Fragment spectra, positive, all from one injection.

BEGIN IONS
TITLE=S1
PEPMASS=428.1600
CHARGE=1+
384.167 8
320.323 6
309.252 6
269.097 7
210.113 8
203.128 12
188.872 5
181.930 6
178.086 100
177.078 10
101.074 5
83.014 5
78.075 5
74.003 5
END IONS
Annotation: Formula candidates: C25H22N3O4+ (score 0.11, explains 61%). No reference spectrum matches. RT 92 s.

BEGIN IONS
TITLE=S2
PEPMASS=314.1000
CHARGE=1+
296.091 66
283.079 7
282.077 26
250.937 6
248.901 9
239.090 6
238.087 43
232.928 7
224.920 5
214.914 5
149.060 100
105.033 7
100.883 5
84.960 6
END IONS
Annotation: Mass differences fit H2O to 296.091. Formula candidates: C15H17NNaO5+ (score 0.17, explains 52%). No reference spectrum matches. RT 104 s.

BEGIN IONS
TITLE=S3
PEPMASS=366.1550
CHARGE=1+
322.165 3
207.121 14
206.118 100 C12H16NO2+ (loss of C6H8O5)
191.094 11 C11H13NO2+•
END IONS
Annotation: Best ion formula, uncertain: C18H24NO7+. (p = 0.59). RT 108 s.

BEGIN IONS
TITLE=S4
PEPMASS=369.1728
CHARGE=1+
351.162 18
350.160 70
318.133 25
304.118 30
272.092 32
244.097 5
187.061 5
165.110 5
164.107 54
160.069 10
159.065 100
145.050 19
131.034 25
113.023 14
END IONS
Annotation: Best ion formula, uncertain: C18H26NO7+. What was isolated is the M+1 isotope of that ion. (p = 0.79). RT 116 s.

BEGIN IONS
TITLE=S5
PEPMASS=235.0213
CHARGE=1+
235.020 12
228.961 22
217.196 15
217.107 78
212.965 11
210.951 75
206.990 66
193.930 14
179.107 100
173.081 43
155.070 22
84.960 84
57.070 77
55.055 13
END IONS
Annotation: Mass differences fit C2H4 to 206.990. Formula: undetermined. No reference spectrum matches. RT 120 s.

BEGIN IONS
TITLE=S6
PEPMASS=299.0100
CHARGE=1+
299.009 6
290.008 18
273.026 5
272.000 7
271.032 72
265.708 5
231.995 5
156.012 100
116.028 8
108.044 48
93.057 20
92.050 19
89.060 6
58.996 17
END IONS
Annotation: Low-mass fragments fit 92.050 C6H6N+, 89.060 C4H9O2+. Formula: undetermined. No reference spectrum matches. RT 129 s.

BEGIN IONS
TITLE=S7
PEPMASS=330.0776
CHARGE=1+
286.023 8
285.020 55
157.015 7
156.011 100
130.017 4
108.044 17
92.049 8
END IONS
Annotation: Mass differences fit C2H7N to 285.020. Low-mass fragments fit 92.049 C6H6N+. Formula candidates: C14H18Cl2N3O2+ (score 0.41, explains 92%). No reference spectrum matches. RT 146 s.

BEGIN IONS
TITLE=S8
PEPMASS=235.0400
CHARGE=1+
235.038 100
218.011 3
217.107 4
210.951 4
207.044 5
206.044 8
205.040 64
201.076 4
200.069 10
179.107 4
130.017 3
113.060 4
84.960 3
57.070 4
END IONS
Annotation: Best ion formula, uncertain: C10H8ClN4O+. The call may need more than this one scan. RT 147 s.

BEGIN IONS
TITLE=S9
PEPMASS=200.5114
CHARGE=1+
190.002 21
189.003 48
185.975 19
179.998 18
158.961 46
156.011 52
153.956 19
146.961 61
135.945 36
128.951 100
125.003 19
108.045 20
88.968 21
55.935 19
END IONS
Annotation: Likely inorganic or metal-containing ion. (p = 0.80). RT 148 s.

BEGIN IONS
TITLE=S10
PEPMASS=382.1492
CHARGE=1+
382.150 41 precursor
353.125 6 C17H21O8+ (loss of CH3N)
339.163 10
338.160 96 C17H24NO6+ (loss of CO2)
292.154 27 C16H22NO4+ (loss of C2H2O4)
292.118 62 C15H18NO5+ (loss of C3H6O3)
247.173 6
223.116 7
222.113 100 C12H16NO3+ (loss of C6H8O5)
204.103 9 C12H14NO2+ (loss of C6H10O6)
194.082 12 C10H12NO3+ (loss of C8H12O5)
176.107 19 C11H14NO+
171.155 5
152.200 6
END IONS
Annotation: C18H24NO8+; most likely C18H23NO8 as [M+H]+. No structure assigned. (p = 0.84). RT 152 s.

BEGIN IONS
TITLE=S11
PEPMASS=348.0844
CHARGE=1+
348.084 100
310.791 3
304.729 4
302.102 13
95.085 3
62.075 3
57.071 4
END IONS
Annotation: Low-mass fragments fit 95.085 C7H11+, 57.071 C4H9+. Formula: undetermined. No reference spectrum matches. RT 162 s.

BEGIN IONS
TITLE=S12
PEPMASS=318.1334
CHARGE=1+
318.133 79 precursor
291.724 3
291.105 20
290.135 3
290.102 100 C15H16NO5+ (loss of C2H4)
289.125 4
277.140 3
273.095 12
272.092 65 C15H14NO4+ (loss of C2H6O)
270.109 3
244.095 4
244.061 3
228.102 9 C14H14NO2+ (loss of C3H6O3)
163.099 15 C10H13NO+•
END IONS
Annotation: C17H20NO5+; most likely C17H19NO5 as [M+H]+. No structure assigned. (p = 0.88). RT 163 s.

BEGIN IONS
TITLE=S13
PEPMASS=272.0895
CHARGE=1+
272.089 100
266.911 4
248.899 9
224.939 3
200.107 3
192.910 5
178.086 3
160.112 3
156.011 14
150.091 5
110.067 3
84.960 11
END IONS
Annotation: Best ion formula, uncertain: C13H15NNaO4+. This scan alone may not settle the call. RT 167 s.

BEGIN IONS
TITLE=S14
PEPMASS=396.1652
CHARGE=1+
396.165 19 precursor
369.174 22
368.171 100 C18H26NO7+ (loss of CO)
350.160 33 C18H24NO6+ (loss of CH2O2)
346.130 16 C18H20NO6+ (loss of CH6O2)
332.113 16 C17H18NO6+ (loss of C2H8O2)
300.086 30 C16H14NO5+ (loss of C3H12O3)
256.097 15
250.107 31 C13H16NO4+ (loss of C6H10O4)
222.112 34 C12H16NO3+ (loss of C7H10O5)
204.102 45 C12H14NO2+ (loss of C7H12O6)
186.092 35 C12H12NO+
178.086 26 C10H12NO2+
176.107 16 C11H14NO+
END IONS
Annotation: C19H26NO8+; most likely C19H25NO8 as [M+H]+. No structure assigned. (p = 0.89). RT 167 s.

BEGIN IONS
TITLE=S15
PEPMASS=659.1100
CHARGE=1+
386.053 11
385.049 100
368.043 10
367.039 81
352.013 5
350.098 20
349.035 54
333.063 18
312.081 4
311.080 36
193.046 5
180.009 4
156.077 4 C6H10N3O2+
156.011 5 C6H6NO2S+
END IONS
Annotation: Best ion formula, uncertain: C24H28KN8O8S2+. This ion alone may not settle the call. (p = 0.85). RT 187 s.

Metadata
Instrument: Q Exactive
Study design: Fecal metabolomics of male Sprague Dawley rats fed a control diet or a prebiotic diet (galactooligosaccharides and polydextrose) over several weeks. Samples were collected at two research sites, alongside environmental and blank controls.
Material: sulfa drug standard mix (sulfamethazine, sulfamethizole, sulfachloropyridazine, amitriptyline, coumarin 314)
Run type: standard
Title: ONR RatStudy
